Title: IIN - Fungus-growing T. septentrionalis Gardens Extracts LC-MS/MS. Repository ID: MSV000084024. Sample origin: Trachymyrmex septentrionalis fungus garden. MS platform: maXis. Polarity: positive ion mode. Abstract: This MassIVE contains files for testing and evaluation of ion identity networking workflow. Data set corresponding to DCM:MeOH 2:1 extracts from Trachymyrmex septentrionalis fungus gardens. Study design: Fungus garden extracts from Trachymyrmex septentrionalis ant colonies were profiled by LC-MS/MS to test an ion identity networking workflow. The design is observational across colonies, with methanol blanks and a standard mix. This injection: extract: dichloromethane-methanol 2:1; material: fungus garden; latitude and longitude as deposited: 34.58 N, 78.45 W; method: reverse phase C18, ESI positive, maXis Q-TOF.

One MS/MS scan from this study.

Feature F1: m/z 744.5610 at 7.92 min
603.526 541
546.488 476 C35H64NO3+ (C6H14O7 lost)
336.292 270 C21H38NO2+
292.262 822 C19H34NO+
275.234 431
274.254 999 C19H32N+
272.258 740 C16H34NO2+
257.229 308
254.251 240
195.003 441
Result: A weak lead: HexCer 35:2;O4, C41H77NO10, [M+H]+. (p = 0.57)
